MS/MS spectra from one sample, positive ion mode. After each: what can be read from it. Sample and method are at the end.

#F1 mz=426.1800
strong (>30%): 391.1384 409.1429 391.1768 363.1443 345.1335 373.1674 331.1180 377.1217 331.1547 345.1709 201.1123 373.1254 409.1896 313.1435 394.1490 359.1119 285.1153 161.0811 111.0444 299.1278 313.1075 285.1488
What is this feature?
By mass alone: 161.0811 C7H13O4+, 111.0444 C6H7O2+. RT 333 s.

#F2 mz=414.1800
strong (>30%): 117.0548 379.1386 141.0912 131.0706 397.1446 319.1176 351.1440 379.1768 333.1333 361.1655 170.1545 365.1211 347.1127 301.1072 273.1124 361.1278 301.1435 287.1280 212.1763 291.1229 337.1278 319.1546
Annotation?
By mass alone: 170.1545 C10H20NO+, 141.0912 C8H13O2+, 131.0706 C6H11O3+, 117.0548 C5H9O3+. RT 335 s.

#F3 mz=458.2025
strong (>30%): 117.0547 [C5H9O3+] 99.0441 [C5H7O2+] 87.0442 [C4H7O2+]
medium (5-30%): 131.0704 [C6H11O3+] 161.0810 [C7H13O4+]
weak (<5%): 175.0966 [C8H15O4+]
What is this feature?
C21H32NO10+; most likely C21H28O10 as [M+NH4]+. No structure assigned. This scan alone may not settle the call. RT 335 s.

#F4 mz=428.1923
strong (>30%): 89.0599 [C4H9O2+] 133.0862 [C6H13O3+] 393.1543 [C20H25O8+] 177.1127 [C8H17O4+] 127.0756 [C7H11O2+] 333.1335 [C18H21O6+] 361.1284 [C19H21O7+]
medium (5-30%): 411.1682 315.1229 [C18H19O5+] 379.1396 [C19H23O8+] 375.1440 [C20H23O7+] 347.1494 [C19H23O6+] 365.1602 [C19H25O7+] 117.0548 [C5H9O3+] 287.1280 [C17H19O4+] 273.1123 329.1384 [C19H21O5+] 269.1173 [C17H17O3+] 301.1071 [C17H17O5+] 351.1450 [C18H23O7+] 343.1178 [C19H19O6+] 319.1176 [C17H19O6+]
Identity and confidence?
C20H30NO9+; most likely C20H26O9 as [M+NH4]+. No structure assigned. This scan alone may not settle the call. RT 339 s.

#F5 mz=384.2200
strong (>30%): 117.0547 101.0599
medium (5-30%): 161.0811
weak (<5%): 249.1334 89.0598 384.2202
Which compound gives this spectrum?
Tentative formulas, best first: C20H34NO4S+ (score 0.25, explains 93%). By mass alone: 161.0811 C7H13O4+, 117.0547 C5H9O3+, 101.0599 C5H9O2+. RT 347 s.

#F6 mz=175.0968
strong (>30%): 111.0441 [C6H7O2+] 115.0754 [C6H11O2+ (piece *CCCCC(=O)OC)] 143.0704 [C7H11O3+] 129.0546 [C6H9O3+]
medium (5-30%): 161.0810 [C7H13O4+] 83.0493 [C5H7O+] 97.0649 [C6H9O+]
Which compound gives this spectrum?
[M+H]+ of C8H14O4, probably Dimethyl adipate, COC(=O)CCCCC(=O)OC. Class: Fatty Acyls. RT 353 s.
Possible structures for C8H14O4 [M+H]+ (probability): Dimethyl adipate, COC(=O)CCCCC(=O)OC, p=0.75; something else, p=0.25

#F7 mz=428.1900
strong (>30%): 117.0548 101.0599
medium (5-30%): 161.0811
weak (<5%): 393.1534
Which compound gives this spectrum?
By mass alone: 161.0811 C7H13O4+, 117.0548 C5H9O3+, 101.0599 C5H9O2+. RT 356 s.

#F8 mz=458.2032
strong (>30%): 423.1638 391.1367 363.1443 [C19H23O7+] 345.1340 [C19H21O6+] 409.1484 89.0599 [C4H9O2+] 133.0862 [C6H13O3+] 331.1178 [C18H19O6+] 317.1390 [C18H21O5+] 303.1230 127.0755 [C7H11O2+] 377.1618 349.1294 [C18H21O7+] 381.1559 [C19H25O8+] 285.1124 299.1282 [C18H19O4+] 405.1479 373.1259 395.1727 257.1177 313.1069 [C18H17O5+] 271.0970
Best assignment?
C21H32NO10+; most likely C21H28O10 as [M+NH4]+. No structure assigned. RT 365 s.

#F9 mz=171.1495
strong (>30%): 171.1495 [C9H19N2O+ (precursor)] 89.0712 [C3H9N2O+]
medium (5-30%): 83.0858 [C6H11+]
weak (<5%): 111.0807 93.0701
Which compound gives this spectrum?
C9H19N2O+; most likely C9H18N2O as [M+H]+. No structure assigned. RT 366 s.
Possible structures for C9H18N2O [M+H]+ (probability): 3-Cyclohexyl-1,1-dimethylurea, CN(C)C(=O)NC1CCCCC1, p=0.14; 1-Cyclohexyl-3-ethylurea, CCNC(=O)NC1CCCCC1, p=0.05; something else, p=0.81

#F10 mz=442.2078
strong (>30%): 407.1736 347.1498 [C19H23O6+] 375.1444 [C20H23O7+] 329.1389 [C19H21O5+] 393.1595 389.1583 117.0548 [C5H9O3+] 287.1279 315.1225 [C18H19O5+] 361.1654 [C20H25O6+] 425.1873 99.0443 [C5H7O2+] 357.1336 [C20H21O6+] 333.1334 [C18H21O6+] 269.1174 347.1124 [C18H19O7+] 343.1547 [C20H23O5+] 379.1797 301.1433 [C18H21O4+] 365.1622 361.1284 [C19H21O7+] 311.1277 [C19H19O4+]
What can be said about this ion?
C21H32NO9+; most likely C21H28O9 as [M+NH4]+. No structure assigned. RT 371 s.

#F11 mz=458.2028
strong (>30%): 391.1365 363.1443 [C19H23O7+] 423.1624 409.1484 303.1225 331.1181 [C18H19O6+] 345.1334 [C19H21O6+] 285.1124 377.1614 [C20H25O7+] 317.1390 [C18H21O5+] 405.1491 257.1181 395.1729 243.1027 [C15H15O3+] 299.1279 [C18H19O4+] 381.1542 [C19H25O8+] 313.1436 [C19H21O4+] 349.1287 [C18H21O7+] 373.1264 359.1501 [C20H23O6+] 441.1746 [C21H29O10+] 327.1226 [C19H19O5+]
Which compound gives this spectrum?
C21H32NO10+; most likely C21H28O10 as [M+NH4]+. No structure assigned. RT 386 s.

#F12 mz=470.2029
strong (>30%): 99.0442 [C5H7O2+] 435.1587 375.1443 [C20H23O7+] 421.1445 403.1340 117.0548 [C5H9O3+] 357.1334 [C20H21O6+] 329.1392 [C19H21O5+] 389.1614 [C21H25O7+] 453.1718 89.0599 [C4H9O2+] 87.0442 [C4H7O2+] 315.1228 347.1493 [C19H23O6+] 297.1124 269.1175 417.1450 407.1687 301.1433 [C18H21O4+] 357.1710 [C21H25O5+] 311.1284 [C19H19O4+]
medium (5-30%): 343.1548 [C20H23O5+]
What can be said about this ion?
C22H32NO10+; most likely C22H28O10 as [M+NH4]+. No structure assigned. RT 386 s.

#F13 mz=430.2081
strong (>30%): 381.1574 363.1444 [C19H23O7+] 395.1740 317.1387 [C18H21O5+] 335.1495 [C18H23O6+] 117.0549 [C5H9O3+] 349.1651 [C19H25O6+] 303.1228 [C17H19O5+] 377.1603 [C20H25O7+] 275.1278 257.1180 353.1602 [C18H25O7+] 321.1337 [C17H21O6+] 367.1790 345.1336 [C19H21O6+] 285.1125 [C17H17O4+] 215.1077 [C14H15O2+] 289.1434 [C17H21O4+] 243.1017 293.1386 [C16H21O5+] 89.0599 [C4H9O2+] 229.1226 [C15H17O2+]
Annotation?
C20H32NO9+; most likely C20H28O9 as [M+NH4]+. No structure assigned. RT 395 s.

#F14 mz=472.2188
strong (>30%): 89.0600 [C4H9O2+] 405.1546 [C21H25O8+] 133.0862 [C6H13O3+] 377.1616 437.1830 117.0549 [C5H9O3+] 423.1705 129.0912 [C7H13O2+] 359.1497 [C20H23O6+] 317.1387 345.1339 [C19H21O6+] 419.1683 387.1435 [C21H23O7+] 327.1229 [C19H19O5+]
medium (5-30%): 299.1279 145.0862 [C7H13O3+] 391.1357 313.1436 [C19H21O4+] 363.1442 [C19H23O7+] 447.3469 109.0651 [C7H9O+] 285.1125
What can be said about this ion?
C22H34NO10+; most likely C22H30O10 as [M+NH4]+. No structure assigned. RT 395 s.

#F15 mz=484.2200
strong (>30%): 417.1532 449.1779 435.1652 [C22H27O9+] 371.1491 [C21H23O6+] 389.1605 [C21H25O7+] 403.1778 467.1917 [C23H31O10+] 329.1389 357.1311 283.1330 325.1433 [C20H21O4+] 343.1548 [C20H23O5+] 81.0703 [C6H9+] 311.1281 339.1234 [C20H19O5+] 399.1383 407.1719 [C21H27O8+] 269.1183 447.3475 361.1646 [C20H25O6+] 375.1439 [C20H23O7+] 297.1112
Best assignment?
The ion is C23H34NO10+. RT 400 s.

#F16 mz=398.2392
strong (>30%): 117.0546 [C5H9O3+]
medium (5-30%): 115.0755 [C6H11O2+] 161.0810 [C7H13O4+]
weak (<5%): 249.1333
Which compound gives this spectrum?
Tentatively C=COCCOCCOCCOCCOCCOCCOCC(=O)OC (C17H32O9, [M+NH4]+). RT 400 s.
Possible structures for C17H32O9 [M+NH4]+ (probability): C=COCCOCCOCCOCCOCCOCCOCC(=O)OC, p=0.51; CCCC(=O)OCCOCCOCCOCCOCCOCC(=O)OC, p=0.05; COC(=O)COCCOCCOCCOCCOCC(=O)OC(C)(C)C, p=0.04; C=COCCOCCOCCOCCOCCOCCOCCC(=O)O, p=0.03; something else, p=0.37

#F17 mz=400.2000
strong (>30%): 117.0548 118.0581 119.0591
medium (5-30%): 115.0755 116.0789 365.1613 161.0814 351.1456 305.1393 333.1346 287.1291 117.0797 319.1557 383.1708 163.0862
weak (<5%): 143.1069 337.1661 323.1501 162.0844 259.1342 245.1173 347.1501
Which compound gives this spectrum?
By mass alone: 161.0814 C7H13O4+, 117.0548 C5H9O3+, 115.0755 C6H11O2+. RT 402 s.

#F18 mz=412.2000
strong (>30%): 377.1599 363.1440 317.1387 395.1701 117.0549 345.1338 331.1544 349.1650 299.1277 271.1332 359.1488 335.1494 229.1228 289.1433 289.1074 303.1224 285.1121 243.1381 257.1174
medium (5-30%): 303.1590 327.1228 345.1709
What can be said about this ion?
By mass alone: 117.0549 C5H9O3+. RT 402 s.

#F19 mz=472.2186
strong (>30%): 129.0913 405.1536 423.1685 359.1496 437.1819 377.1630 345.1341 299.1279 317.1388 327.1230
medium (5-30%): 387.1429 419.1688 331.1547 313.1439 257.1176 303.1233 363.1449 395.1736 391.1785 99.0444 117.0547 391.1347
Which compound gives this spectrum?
C22H34NO10+; most likely C22H30O10 as [M+NH4]+. No structure assigned. RT 404 s.

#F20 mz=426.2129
strong (>30%): 391.1780 377.1629 409.1928 331.1541 [C19H23O5+] 359.1494 [C20H23O6+] 313.1436 [C19H21O4+] 345.1701 [C20H25O5+] 373.1650 [C21H25O6+] 89.0599 [C4H9O2+] 87.0443 [C4H7O2+] 299.1277 [C18H19O4+] 285.1489 [C18H21O3+] 363.1826 117.0547 [C5H9O3+] 243.1385 [C16H19O2+] 271.1331
medium (5-30%): 331.1172 [C18H19O6+] 349.1648 [C19H25O6+] 129.0912 [C7H13O2+] 253.1231 409.1461 317.1389 [C18H21O5+]
Annotation?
C21H32NO8+; most likely C21H28O8 as [M+NH4]+. No structure assigned. RT 406 s.

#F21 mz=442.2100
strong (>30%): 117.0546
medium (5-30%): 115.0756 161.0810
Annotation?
By mass alone: 161.0810 C7H13O4+, 117.0546 C5H9O3+, 115.0756 C6H11O2+. RT 408 s.

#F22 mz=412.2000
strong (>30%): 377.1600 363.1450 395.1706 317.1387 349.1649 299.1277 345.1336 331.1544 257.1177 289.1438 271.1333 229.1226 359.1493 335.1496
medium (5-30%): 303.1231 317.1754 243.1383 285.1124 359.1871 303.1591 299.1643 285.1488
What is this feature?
No annotation. RT 409 s.

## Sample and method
Source given for the study: environmental samples
Instrument: Q Exactive
Material: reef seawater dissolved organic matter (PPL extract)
Extract: solid-phase extraction (PPL)
Setting: coral reef, Moorea
Data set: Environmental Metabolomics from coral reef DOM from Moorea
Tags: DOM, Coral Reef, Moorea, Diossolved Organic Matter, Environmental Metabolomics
